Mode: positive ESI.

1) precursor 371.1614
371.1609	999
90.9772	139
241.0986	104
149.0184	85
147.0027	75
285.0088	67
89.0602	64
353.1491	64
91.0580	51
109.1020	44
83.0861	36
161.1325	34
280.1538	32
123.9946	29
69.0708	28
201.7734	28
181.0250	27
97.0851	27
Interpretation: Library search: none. Formula: undetermined. Low-mass fragments fit 161.1325 C12H17+, 89.0602 C4H9O2+, 83.0861 C6H11+. Often a marker: 89.0602 (polyethylene glycol unit); isomers are possible. It comes off at 6.1 min.

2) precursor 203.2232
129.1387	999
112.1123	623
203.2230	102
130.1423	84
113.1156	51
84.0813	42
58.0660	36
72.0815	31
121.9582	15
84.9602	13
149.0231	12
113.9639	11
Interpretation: Fragment formulas: 129.1387 C7H17N2+, 84.0813 C5H10N+. Ion C10H27N4+, likely [M+H]+ of C10H26N4; structure open. Class: Organonitrogen compounds. It comes off at 5.9 min.
Chance of each structure for C10H26N4 [M+H]+: Spermine, NCCCNCCCCNCCCN: 30%; not listed: 70%

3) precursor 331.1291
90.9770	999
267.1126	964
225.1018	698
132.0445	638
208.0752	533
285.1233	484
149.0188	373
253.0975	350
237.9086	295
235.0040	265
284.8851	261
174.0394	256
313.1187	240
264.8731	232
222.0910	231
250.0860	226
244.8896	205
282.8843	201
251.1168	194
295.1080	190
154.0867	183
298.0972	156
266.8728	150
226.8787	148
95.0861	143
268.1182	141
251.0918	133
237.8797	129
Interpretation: Tentative composition C17H19N2O5+. It comes off at 6.2 min.

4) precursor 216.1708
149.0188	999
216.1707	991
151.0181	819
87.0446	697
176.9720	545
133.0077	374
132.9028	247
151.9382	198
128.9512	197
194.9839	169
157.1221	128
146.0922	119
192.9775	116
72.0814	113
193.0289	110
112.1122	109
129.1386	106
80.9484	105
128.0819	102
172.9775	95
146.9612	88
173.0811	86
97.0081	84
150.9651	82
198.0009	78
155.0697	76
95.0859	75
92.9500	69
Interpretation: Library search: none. Formula: undetermined. Low-mass fragments fit 129.1386 C7H17N2+, 128.0819 C5H10N3O+, 112.1122 C7H14N+, 87.0446 C4H7O2+, 72.0814 C4H10N+. It comes off at 6.3 min.

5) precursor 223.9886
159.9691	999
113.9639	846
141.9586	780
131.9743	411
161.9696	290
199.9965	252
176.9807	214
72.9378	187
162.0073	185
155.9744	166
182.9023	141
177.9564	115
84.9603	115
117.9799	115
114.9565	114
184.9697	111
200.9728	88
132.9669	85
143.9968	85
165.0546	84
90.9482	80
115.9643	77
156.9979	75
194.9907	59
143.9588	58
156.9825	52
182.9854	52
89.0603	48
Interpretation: Reads as inorganic or metal-containing ion. It comes off at 6.2 min.

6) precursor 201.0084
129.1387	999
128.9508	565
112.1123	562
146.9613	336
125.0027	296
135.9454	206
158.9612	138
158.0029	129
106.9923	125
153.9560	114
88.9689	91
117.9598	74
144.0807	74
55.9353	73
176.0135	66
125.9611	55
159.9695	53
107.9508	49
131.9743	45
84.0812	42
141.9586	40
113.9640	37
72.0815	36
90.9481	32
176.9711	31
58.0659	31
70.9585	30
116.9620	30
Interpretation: Probably not a sample metabolite as such: iron adduct ion, FeC6H11NO3+. It comes off at 6.1 min.

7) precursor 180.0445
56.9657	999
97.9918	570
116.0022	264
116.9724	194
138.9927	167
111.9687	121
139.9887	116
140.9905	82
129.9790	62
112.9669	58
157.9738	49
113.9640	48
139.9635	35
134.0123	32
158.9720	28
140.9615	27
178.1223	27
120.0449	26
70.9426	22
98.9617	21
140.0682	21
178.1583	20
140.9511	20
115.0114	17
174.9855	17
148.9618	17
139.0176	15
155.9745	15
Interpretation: Probably not a sample metabolite as such: calcium adduct ion, CaC6H10N3O+. It comes off at 6.1 min.

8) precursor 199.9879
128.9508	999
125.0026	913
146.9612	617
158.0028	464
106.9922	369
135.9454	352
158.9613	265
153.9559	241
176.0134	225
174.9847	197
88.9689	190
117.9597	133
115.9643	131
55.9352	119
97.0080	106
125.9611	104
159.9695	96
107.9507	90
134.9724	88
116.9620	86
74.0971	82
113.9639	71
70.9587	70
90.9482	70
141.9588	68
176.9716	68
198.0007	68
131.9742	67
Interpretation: Probably not a sample metabolite as such: iron adduct ion, FeC5H8N2O3+. It comes off at 6.0 min.

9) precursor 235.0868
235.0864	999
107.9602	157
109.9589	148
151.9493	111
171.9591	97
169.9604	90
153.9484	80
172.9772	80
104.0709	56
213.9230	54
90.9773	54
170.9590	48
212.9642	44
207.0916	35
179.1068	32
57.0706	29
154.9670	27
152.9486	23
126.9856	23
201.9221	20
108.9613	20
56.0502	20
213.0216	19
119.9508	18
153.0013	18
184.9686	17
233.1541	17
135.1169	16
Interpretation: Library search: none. Formula: undetermined. Precursor loses CO to 207.0916. Low-mass fragments fit 135.1169 C10H15+, 104.0709 C4H10NO2+. It comes off at 6.0 min.

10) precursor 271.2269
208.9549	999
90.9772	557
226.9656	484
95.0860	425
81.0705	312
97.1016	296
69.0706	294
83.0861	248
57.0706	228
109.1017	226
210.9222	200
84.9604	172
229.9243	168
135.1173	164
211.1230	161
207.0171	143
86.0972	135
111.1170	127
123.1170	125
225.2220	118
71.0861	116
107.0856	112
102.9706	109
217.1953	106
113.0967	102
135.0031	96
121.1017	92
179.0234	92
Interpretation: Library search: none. Formula: undetermined. Precursor loses CH2O2 to 225.2220, 3 H2O to 217.1953. Low-mass fragments fit 109.1017 C8H13+, 97.1016 C7H13+, 95.0860 C7H11+, 83.0861 C6H11+, 81.0705 C6H9+. It comes off at 6.1 min.

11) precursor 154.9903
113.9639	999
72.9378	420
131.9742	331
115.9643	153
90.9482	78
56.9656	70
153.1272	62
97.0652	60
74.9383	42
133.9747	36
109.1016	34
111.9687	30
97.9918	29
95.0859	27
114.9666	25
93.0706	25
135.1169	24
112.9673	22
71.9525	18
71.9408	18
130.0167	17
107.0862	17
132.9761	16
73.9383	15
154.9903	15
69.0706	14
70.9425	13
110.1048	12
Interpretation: Reads as inorganic or metal-containing ion. It comes off at 6.1 min.

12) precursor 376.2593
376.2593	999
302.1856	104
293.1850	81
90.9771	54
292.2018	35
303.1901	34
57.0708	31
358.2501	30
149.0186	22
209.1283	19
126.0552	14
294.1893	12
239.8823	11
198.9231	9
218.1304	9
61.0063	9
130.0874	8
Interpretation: Tentative composition C21H34N3O3+. The call may need more than this one scan. It comes off at 6.1 min.

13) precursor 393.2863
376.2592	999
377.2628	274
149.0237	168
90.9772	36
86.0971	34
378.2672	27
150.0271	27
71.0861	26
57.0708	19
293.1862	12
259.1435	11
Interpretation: Main product ions: 376.2592 C21H34N3O3+, 149.0237 C8H5O3+. Tentative composition C21H37N4O3+. It comes off at 6.2 min.
Chance of each structure for C21H33N3O3 [M+NH4]+: CC(C)(C)C(=O)Nc1cc(NC(=O)C(C)(C)C)cc(NC(=O)C(C)(C)C)c1: 25%; not listed: 75%

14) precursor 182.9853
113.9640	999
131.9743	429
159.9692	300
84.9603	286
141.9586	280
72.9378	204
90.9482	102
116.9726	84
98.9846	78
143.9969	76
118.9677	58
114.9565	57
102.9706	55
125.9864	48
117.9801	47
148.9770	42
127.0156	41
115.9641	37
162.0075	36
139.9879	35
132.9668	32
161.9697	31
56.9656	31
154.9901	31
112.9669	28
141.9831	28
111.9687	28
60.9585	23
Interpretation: Reads as inorganic or metal-containing ion. It comes off at 6.3 min.

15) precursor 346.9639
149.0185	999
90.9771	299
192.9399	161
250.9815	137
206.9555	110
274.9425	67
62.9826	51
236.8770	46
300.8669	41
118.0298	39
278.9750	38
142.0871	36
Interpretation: Reads as inorganic or metal-containing ion. It comes off at 6.3 min.

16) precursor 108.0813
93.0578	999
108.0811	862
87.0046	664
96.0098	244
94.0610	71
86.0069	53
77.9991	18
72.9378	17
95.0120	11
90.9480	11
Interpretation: Tentatively N-Methylaniline, CNc1ccccc1 (C7H9N, [M+H]+). Class: Organonitrogen compounds. It comes off at 6.2 min.
Chance of each structure for C7H9N [M+H]+: N-Methylaniline, CNc1ccccc1: 58%; not listed: 42%

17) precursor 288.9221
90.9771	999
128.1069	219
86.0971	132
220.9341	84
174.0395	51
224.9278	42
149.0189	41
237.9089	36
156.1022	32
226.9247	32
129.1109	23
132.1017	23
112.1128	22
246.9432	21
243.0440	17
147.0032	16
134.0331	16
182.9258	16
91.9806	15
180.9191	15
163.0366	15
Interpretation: Reads as inorganic or metal-containing ion. It comes off at 6.3 min.

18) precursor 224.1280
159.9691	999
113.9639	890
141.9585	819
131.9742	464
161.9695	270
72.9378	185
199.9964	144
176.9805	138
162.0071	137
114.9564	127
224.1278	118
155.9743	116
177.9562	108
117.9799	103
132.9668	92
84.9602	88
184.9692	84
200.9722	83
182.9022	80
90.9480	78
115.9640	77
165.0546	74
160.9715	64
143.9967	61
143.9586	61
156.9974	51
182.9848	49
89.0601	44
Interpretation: Tentative composition C12H18NO3+. The call may need more than this one scan. Much of the strong signal is not assigned to this ion. It comes off at 6.1 min.

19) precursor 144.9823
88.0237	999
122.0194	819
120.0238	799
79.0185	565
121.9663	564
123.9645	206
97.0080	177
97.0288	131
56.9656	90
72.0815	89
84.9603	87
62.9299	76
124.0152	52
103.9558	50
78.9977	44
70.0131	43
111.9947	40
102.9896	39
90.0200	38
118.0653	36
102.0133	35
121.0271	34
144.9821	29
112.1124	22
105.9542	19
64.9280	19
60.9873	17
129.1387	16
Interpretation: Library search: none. Formula: undetermined. It comes off at 6.2 min.

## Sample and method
Source: Streptomyces nojiriensis
Mass spectrometer: Q Exactive HF
Study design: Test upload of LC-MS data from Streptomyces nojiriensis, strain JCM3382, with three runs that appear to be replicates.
Strain: JCM3382
Title: Test upload 20210730 test Data set
Tags: none
Repository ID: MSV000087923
